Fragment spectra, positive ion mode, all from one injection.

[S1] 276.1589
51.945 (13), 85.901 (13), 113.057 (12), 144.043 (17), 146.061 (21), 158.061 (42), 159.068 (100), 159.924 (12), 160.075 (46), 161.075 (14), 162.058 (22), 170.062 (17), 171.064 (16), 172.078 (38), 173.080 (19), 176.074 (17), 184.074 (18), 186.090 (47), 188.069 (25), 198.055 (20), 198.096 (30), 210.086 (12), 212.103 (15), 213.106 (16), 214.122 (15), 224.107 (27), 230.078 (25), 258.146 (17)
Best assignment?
Ion C16H22NO3+, likely [M+H]+ of C16H21NO3; structure open. RT = 247 s

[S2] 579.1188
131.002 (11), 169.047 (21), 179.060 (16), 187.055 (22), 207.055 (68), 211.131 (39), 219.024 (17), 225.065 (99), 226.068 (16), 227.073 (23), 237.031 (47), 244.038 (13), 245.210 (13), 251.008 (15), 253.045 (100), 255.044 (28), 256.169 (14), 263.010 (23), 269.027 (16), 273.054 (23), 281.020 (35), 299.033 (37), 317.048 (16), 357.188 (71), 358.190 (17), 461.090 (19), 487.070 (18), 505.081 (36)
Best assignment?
Best ion formula, uncertain: C27H23N4O9S+. A better scan would help confirm this. (p = 0.73). RT = 291 s.
Annotated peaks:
169.047 C3H9N2O6+
227.073 C11H15O3S+
487.070 C24H15N4O6S+ loss of C3H8O3
505.081 C24H17N4O7S+ loss of C3H6O2

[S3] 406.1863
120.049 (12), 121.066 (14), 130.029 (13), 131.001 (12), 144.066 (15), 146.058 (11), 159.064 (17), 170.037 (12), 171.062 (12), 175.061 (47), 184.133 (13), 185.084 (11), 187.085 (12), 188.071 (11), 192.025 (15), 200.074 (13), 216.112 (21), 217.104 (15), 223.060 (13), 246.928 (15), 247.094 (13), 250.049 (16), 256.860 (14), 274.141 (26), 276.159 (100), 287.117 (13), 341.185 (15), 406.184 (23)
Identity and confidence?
Best ion formula, uncertain: C21H28NO7+. (p = 0.72). RT = 307 s.
Annotated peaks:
121.066 C8H9O+
144.066 C6H10NO3+
175.061 C7H11O5+
184.133 C10H18NO2+
188.071 C11H10NO2+
223.060 C11H11O5+
276.159 C16H22NO3+
406.184 C21H28NO7+ precursor

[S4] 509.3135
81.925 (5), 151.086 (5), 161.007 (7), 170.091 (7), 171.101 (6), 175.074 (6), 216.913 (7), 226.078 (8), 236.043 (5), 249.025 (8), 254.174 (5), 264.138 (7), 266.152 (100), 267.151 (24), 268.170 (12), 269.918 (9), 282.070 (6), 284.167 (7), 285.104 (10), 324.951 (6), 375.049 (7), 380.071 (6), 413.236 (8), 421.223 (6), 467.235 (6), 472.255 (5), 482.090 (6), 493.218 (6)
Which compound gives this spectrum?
Best ion formula, uncertain: C32H42N2NaO2+. This ion alone may not settle the call. (p = 0.84). RT = 324 s.
Annotated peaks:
151.086 C8H11N2O+
175.074 C9H12NaO2+
267.151 C17H19N2O+
268.170 C18H22NO+
284.167 C18H22NO2+
285.104 C19H13N2O+
421.223 C27H30N2NaO+ loss of C5H12O

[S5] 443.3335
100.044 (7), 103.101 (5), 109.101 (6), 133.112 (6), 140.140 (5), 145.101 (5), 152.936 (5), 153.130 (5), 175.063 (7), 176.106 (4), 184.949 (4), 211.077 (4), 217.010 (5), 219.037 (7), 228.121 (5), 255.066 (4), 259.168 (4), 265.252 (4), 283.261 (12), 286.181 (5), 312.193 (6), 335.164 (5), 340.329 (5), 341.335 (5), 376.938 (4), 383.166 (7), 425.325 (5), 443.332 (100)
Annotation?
Losses from the precursor: H2O to 425.325. By mass alone: 145.101 C11H13+, 109.101 C8H13+. RT = 477 s

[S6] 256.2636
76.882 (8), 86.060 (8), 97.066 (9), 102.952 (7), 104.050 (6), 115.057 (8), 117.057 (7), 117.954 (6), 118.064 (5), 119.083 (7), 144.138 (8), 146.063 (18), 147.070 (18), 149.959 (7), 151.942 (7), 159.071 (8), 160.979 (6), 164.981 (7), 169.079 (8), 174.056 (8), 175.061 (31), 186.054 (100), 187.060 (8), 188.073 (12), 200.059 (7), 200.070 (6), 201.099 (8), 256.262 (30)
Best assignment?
Best ion formula, uncertain: C16H34NO+. A better scan would help confirm this. Some main peaks are unassigned, so the spectrum may be mixed. RT = 498 s

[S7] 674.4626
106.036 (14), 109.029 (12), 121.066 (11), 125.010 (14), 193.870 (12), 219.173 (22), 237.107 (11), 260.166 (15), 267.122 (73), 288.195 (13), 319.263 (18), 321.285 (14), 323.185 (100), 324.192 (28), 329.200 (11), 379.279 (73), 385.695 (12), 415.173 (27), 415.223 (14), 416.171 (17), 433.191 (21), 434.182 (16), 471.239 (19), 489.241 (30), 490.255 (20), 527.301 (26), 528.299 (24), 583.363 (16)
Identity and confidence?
Best ion formula, uncertain: C39H64NO8+. This ion alone may not settle the call. (p = 0.69). RT = 512 s.
Annotated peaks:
109.029 C6H5O2+
121.066 C8H9O+
219.173 C15H23O+
260.166 C16H22NO2+
267.122 C14H19O5+
288.195 C18H26NO2+
319.263 C21H35O2+
323.185 C18H27O5+
434.182 C22H28NO8+

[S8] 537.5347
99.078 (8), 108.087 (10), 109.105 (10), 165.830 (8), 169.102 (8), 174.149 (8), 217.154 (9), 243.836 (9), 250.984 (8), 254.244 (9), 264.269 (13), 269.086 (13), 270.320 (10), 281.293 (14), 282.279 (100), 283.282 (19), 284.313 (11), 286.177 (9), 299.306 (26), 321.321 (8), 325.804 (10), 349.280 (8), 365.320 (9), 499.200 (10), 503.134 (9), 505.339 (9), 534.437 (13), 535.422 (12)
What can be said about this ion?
Best ion formula, uncertain: C34H69N2O2+. (p = 0.60). RT = 612 s.
Annotated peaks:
174.149 C9H20NO2+
264.269 C18H34N+
282.279 C18H36NO+
299.306 C18H39N2O+
Chance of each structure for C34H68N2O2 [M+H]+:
N-[2-(hexadecanoylamino)ethyl]hexadecanamide, CCCCCCCCCCCCCCCC(=O)NCCNC(=O)CCCCCCCCCCCCCCC, p=0.38
2-hexyl-N-[2-(2-hexyldecanoylamino)ethyl]decanamide, CCCCCCCCC(CCCCCC)C(=O)NCCNC(=O)C(CCCCCC)CCCCCCCC, p=0.03
something else, p=0.59

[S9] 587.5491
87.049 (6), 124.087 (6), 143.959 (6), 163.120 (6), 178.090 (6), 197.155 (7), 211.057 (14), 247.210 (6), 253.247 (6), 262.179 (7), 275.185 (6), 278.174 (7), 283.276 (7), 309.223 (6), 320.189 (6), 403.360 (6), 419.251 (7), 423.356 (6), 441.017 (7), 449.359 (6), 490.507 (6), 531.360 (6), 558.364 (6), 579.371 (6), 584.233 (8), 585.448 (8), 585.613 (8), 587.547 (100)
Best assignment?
Best ion formula, uncertain: C36H72N2NaO2+. This ion alone may not settle the call. RT = 614 s

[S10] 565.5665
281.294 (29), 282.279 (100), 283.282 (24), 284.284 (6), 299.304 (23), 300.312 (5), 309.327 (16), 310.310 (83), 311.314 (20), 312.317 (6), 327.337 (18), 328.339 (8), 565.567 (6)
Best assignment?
Likely N-[2-(hexadecanoylamino)ethyl]octadecanamide, CCCCCCCCCCCCCCCCCC(=O)NCCNC(=O)CCCCCCCCCCCCCCC or a close isomer (C36H72N2O2, [M+H]+). (p = 0.72). RT = 616 s.
Annotated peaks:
281.294 C18H37N2+
282.279 C18H36NO+
299.304 C18H39N2O+
309.327 C20H41N2+
310.310 C20H40NO+
327.337 C20H43N2O+
565.567 C36H73N2O2+ precursor
Chance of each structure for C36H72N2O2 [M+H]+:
N-[2-(hexadecanoylamino)ethyl]octadecanamide, CCCCCCCCCCCCCCCCCC(=O)NCCNC(=O)CCCCCCCCCCCCCCC, p=0.72
something else, p=0.28

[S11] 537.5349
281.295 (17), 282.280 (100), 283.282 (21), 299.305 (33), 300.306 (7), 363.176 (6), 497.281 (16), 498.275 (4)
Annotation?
[M+H]+ of C34H68N2O2; a weak lead is N-[2-(hexadecanoylamino)ethyl]hexadecanamide, CCCCCCCCCCCCCCCC(=O)NCCNC(=O)CCCCCCCCCCCCCCC or something close to it. A better scan would help confirm this. (p = 0.56). RT = 623 s.
Annotated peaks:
281.295 C18H37N2+
282.280 C18H36NO+
299.305 C18H39N2O+
Chance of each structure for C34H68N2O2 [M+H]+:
N-[2-(hexadecanoylamino)ethyl]hexadecanamide, CCCCCCCCCCCCCCCC(=O)NCCNC(=O)CCCCCCCCCCCCCCC, p=0.56
2-hexyl-N-[2-(2-hexyldecanoylamino)ethyl]decanamide, CCCCCCCCC(CCCCCC)C(=O)NCCNC(=O)C(CCCCCC)CCCCCCCC, p=0.03
something else, p=0.41

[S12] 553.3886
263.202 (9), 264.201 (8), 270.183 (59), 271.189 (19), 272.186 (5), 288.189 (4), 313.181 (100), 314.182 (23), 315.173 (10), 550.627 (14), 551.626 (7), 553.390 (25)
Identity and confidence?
[M+Na]+ of C33H54O5; a weak lead is vitamin e succinate, Cc1c(C)c2c(c(C)c1OC(=O)CCC(=O)O)CCC(C)(CCCC(C)CCCC(C)CCCC(C)C)O2 or something close to it. A better scan would help confirm this. (p = 0.58). RT = 653 s.
Annotated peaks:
263.202 C17H27O2+
313.181 C20H25O3+
553.390 C33H54NaO5+ precursor
Chance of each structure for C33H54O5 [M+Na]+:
vitamin e succinate, Cc1c(C)c2c(c(C)c1OC(=O)CCC(=O)O)CCC(C)(CCCC(C)CCCC(C)CCCC(C)C)O2, p=0.58
something else, p=0.42

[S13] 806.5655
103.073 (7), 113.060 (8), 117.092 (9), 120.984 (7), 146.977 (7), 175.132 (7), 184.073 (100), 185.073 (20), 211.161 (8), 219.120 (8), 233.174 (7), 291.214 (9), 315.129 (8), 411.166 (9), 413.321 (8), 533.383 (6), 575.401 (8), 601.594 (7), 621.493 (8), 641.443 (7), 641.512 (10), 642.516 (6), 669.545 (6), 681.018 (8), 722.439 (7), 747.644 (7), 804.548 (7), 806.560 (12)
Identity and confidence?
Probably PC 38:6, C46H80NO8P, as [M+H]+. (p = 0.75). RT = 662 s.
Annotated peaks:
113.060 C6H9O2+
117.092 C6H13O2+
175.132 C9H19O3+
184.073 C5H15NO4P+
233.174 C12H25O4+
291.214 C15H31O5+
601.594 C41H77O2+
621.493 C41H65O4+
806.560 C46H81NO8P+ precursor

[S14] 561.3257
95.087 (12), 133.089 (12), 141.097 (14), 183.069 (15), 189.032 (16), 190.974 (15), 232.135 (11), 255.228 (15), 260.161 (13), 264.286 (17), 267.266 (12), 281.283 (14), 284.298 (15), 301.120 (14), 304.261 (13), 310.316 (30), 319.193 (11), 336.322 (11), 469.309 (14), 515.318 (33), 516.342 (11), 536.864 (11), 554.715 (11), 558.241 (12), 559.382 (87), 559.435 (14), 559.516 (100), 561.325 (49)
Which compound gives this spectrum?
Losses from the precursor: CH2O2 to 515.318. By mass alone: 95.087 C7H11+. RT = 667 s

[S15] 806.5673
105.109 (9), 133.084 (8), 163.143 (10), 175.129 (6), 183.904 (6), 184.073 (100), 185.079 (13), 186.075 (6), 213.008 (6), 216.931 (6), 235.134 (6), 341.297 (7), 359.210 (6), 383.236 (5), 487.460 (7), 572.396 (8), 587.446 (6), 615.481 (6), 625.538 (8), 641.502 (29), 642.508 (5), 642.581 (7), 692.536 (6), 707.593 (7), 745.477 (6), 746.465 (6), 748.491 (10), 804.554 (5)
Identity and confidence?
Probably PC 38:6, C46H80NO8P, as [M+H]+. (p = 0.75). RT = 671 s.
Annotated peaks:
184.073 C5H15NO4P+
235.134 C14H19O3+
587.446 C33H64O6P+
642.581 C42H76NO3+
692.536 C41H75NO5P+
748.491 C42H71NO8P+ loss of C4H10

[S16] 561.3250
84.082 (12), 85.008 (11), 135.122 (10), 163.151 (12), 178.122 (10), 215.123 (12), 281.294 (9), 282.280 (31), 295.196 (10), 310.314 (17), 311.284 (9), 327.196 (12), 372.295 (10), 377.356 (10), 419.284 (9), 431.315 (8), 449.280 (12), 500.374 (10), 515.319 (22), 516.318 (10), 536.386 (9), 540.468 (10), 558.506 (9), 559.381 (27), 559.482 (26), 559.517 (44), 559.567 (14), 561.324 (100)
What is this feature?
Losses from the precursor: CH2O2 to 515.319. By mass alone: 84.082 C5H10N+. Possible markers: 84.082 (lysine or pipecolate immonium). RT = 677 s

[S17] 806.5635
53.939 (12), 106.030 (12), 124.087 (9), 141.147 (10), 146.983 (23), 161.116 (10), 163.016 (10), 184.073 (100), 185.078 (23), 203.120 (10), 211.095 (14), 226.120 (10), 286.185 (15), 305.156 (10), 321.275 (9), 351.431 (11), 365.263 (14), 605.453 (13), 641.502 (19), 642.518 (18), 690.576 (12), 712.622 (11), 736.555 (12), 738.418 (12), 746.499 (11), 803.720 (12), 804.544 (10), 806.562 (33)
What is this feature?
Best ion formula, uncertain: C46H81NO8P+. A better scan would help confirm this. RT = 682 s

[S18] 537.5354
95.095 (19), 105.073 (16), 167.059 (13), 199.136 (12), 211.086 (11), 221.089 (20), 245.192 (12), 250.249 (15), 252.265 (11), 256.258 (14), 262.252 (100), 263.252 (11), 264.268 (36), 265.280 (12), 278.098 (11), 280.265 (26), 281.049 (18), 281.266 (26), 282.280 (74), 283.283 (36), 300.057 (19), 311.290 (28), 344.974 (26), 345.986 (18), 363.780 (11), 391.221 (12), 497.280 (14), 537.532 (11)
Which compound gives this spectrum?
Best ion formula, uncertain: C34H69N2O2+. A better scan would help confirm this. RT = 685 s

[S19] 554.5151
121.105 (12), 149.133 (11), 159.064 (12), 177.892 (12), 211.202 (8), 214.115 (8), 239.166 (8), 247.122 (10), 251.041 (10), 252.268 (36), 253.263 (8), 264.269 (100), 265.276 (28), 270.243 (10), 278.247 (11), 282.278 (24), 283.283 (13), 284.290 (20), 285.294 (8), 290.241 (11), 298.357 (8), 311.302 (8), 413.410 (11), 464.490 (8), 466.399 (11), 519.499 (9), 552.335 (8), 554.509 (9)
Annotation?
Probably Cer 34:1;O3, C34H67NO4, as [M+H]+. (p = 0.75). RT = 711 s.
Annotated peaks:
149.133 C11H17+
239.166 C14H23O3+
252.268 C17H34N+
264.269 C18H34N+
270.243 C16H32NO2+
278.247 C18H32NO+
282.278 C18H36NO+
554.509 C34H68NO4+ precursor

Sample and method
Source given for the study: Homo sapiens
Mass spectrometer: maXis
Preparation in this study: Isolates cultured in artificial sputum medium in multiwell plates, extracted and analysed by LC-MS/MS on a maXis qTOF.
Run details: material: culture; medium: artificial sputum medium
Study: CF Strains ASM Media
